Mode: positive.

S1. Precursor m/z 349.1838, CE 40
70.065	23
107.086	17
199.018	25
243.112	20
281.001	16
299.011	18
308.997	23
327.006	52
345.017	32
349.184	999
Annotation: Low-mass fragments fit 107.086 C8H11+, 70.065 C4H8N+. Often a marker: 70.065 (proline immonium); isomers are possible. No confident formula. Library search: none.

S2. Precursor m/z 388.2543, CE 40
87.044	59	C4H7O2+
89.060	999	C4H9O2+ (piece *CCOCCO)
100.076	44
133.086	286	C6H13O3+ (piece *CCOCCOCCO)
213.080	126
258.001	46
261.055	50
292.924	82
336.913	53
Annotation: [M+NH4]+ of C16H34O9, probably Octaethylene glycol, OCCOCCOCCOCCOCCOCCOCCOCCO. This scan alone may not settle the call. Confidence 0.78.
Possible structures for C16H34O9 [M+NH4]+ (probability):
78% Octaethylene glycol, OCCOCCOCCOCCOCCOCCOCCOCCO
22% other

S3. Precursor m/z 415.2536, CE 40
87.044	52	C4H7O2+
89.060	999	C4H9O2+ (piece *CCOCCO)
126.970	43
133.086	130	C6H13O3+ (piece *CCOCCOCCO)
162.991	50
171.092	68
178.227	59
239.093	60
239.116	149
257.070	65
Annotation: [M+H]+ of C18H38O10, probably Nonaethylene glycol, OCCOCCOCCOCCOCCOCCOCCOCCOCCO. This scan alone may not settle the call. Confidence 0.74.
Possible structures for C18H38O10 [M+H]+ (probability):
74% Nonaethylene glycol, OCCOCCOCCOCCOCCOCCOCCOCCOCCO
26% other

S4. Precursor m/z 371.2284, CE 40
89.060	999	C4H9O2+
133.086	157	C6H13O3+
136.076	75
195.066	124	C10H11O4+
247.998	100
248.997	49
Annotation: Likely Octaethylene glycol, OCCOCCOCCOCCOCCOCCOCCOCCO or a close isomer (C16H34O9, [M+H]+). This scan alone may not settle the call. Confidence 0.77.
Possible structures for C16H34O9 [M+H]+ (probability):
40% Octaethylene glycol, OCCOCCOCCOCCOCCOCCOCCOCCO
60% other

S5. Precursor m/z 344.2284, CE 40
85.029	180	C4H5O2+
86.096	62
87.044	44	C4H7O2+
89.060	999	C4H9O2+ (piece *CCOCCO)
119.085	43	C9H11+
133.086	178	C6H13O3+ (piece *CCOCCOCCO)
135.044	59	C8H7O2+
144.066	55
Annotation: [M+NH4]+ of C14H30O8, probably heptaethylene glycol, OCCOCCOCCOCCOCCOCCOCCO. Likely class: Organooxygen compounds. Confidence 0.88.
Possible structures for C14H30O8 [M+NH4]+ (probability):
88% heptaethylene glycol, OCCOCCOCCOCCOCCOCCOCCO
12% other

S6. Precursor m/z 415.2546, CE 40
87.044	61	C4H7O2+
89.060	999	C4H9O2+ (piece *CCOCCO)
133.086	196	C6H13O3+ (piece *CCOCCOCCO)
137.060	50	C8H9O2+
168.057	49
220.134	52
239.059	47
239.093	69
239.125	84
250.144	56
Annotation: [M+H]+ of C18H38O10, probably Nonaethylene glycol, OCCOCCOCCOCCOCCOCCOCCOCCOCCO. Confidence 0.83.
Possible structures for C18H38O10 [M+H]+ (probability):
83% Nonaethylene glycol, OCCOCCOCCOCCOCCOCCOCCOCCOCCO
17% other

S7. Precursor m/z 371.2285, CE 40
89.060	999	C4H9O2+
102.091	86
133.086	142	C6H13O3+
135.056	215
136.059	106
136.076	91
195.066	215	C10H11O4+
236.035	124
237.039	150
338.107	72
Annotation: Likely Octaethylene glycol, OCCOCCOCCOCCOCCOCCOCCOCCO or a close isomer (C16H34O9, [M+H]+). Confidence 0.81.
Possible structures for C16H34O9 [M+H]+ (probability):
49% Octaethylene glycol, OCCOCCOCCOCCOCCOCCOCCOCCO
51% other

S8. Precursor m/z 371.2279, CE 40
87.044	79	C4H7O2+
89.060	999	C4H9O2+ (piece *CCOCCO)
95.086	40	C7H11+
111.044	42	C6H7O2+
133.086	146	C6H13O3+ (piece *CCOCCOCCO)
144.066	88
195.065	102	C10H11O4+
195.101	66
Annotation: [M+H]+ of C16H34O9, probably Octaethylene glycol, OCCOCCOCCOCCOCCOCCOCCOCCO. Likely class: Organooxygen compounds. Confidence 0.76.
Possible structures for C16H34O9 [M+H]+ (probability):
76% Octaethylene glycol, OCCOCCOCCOCCOCCOCCOCCOCCO
24% other

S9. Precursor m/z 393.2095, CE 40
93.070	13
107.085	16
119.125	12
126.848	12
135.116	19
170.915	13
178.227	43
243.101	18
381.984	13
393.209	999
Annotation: Ion formula C16H34NaO9+; adduct and structure open. This ion alone may not settle the call.

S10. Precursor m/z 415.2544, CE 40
85.029	48	C4H5O2+
87.044	52	C4H7O2+
89.060	999	C4H9O2+ (piece *CCOCCO)
133.086	165	C6H13O3+ (piece *CCOCCOCCO)
134.097	165
178.225	75
203.777	45
237.039	46
238.181	47
395.167	46
Annotation: [M+H]+ of C18H38O10, probably Nonaethylene glycol, OCCOCCOCCOCCOCCOCCOCCOCCOCCO. Confidence 0.83.
Possible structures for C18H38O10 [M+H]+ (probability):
83% Nonaethylene glycol, OCCOCCOCCOCCOCCOCCOCCOCCOCCO
17% other

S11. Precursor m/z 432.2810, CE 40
72.929	65
85.029	104	C4H5O2+
89.060	999	C4H9O2+
114.066	96
133.086	284	C6H13O3+
139.977	73
153.040	67	C4H9O6+
168.889	73
256.097	389
387.673	79
Annotation: Best ion formula, uncertain: C18H42NO10+. Confidence 0.77.

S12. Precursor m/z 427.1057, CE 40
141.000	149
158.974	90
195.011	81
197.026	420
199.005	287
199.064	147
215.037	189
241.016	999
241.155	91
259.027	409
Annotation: No confident formula. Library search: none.

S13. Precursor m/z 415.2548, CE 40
73.047	114
87.044	77	C4H7O2+
89.060	999	C4H9O2+
91.058	144
133.086	230	C6H13O3+
134.096	86
143.011	47
222.071	49
344.977	100
345.976	62
Annotation: [M+H]+ of C18H38O10; best candidate, uncertain: Nonaethylene glycol, OCCOCCOCCOCCOCCOCCOCCOCCOCCO. Confidence 0.64.
Possible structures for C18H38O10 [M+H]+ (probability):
64% Nonaethylene glycol, OCCOCCOCCOCCOCCOCCOCCOCCOCCO
36% other

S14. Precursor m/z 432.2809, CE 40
85.028	93	C4H5O2+
87.044	84	C4H7O2+
89.060	999	C4H9O2+
107.086	52	C8H11+
110.071	49
114.066	70
133.086	276	C6H13O3+
144.044	56	C9H6NO+
256.098	318
424.931	50
Annotation: Best ion formula, uncertain: C18H42NO10+. Confidence 0.54.

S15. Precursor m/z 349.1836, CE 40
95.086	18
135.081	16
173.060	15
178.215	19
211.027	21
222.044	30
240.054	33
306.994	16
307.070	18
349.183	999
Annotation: Ion formula C14H30NaO8+; adduct and structure open. This ion alone may not settle the call.

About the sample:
Source given for the study: Homo sapiens
Dataset: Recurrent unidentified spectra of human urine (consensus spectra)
